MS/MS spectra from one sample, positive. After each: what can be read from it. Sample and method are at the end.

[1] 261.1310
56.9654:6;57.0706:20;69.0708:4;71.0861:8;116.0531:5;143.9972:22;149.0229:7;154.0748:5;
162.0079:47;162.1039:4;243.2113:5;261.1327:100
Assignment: Small ions: 71.0861 C5H11+, 69.0708 C5H9+, 57.0706 C4H9+. Observed at 40.3 min.

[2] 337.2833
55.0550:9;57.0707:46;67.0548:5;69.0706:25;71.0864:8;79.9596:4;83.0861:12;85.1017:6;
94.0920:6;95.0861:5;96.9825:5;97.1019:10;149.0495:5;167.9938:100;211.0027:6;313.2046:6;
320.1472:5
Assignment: Small ions: 97.1019 C7H13+, 85.1017 C6H13+, 83.0861 C6H11+, 71.0864 C5H11+, 69.0706 C5H9+, 67.0548 C5H7+, 57.0707 C4H9+, 55.0550 C4H7+. Observed at 40.4 min.

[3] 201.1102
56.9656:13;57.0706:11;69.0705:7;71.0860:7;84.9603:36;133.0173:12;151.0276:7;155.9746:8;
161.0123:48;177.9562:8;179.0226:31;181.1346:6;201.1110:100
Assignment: Small ions: 71.0860 C5H11+, 57.0706 C4H9+. Observed at 40.4 min.

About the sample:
Source given for the study: environmental samples
Study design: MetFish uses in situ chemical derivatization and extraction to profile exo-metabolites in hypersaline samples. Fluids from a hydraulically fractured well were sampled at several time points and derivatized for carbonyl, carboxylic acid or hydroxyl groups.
Run details: material: fracking fluid; method: amino acid targeted analysis
Dataset: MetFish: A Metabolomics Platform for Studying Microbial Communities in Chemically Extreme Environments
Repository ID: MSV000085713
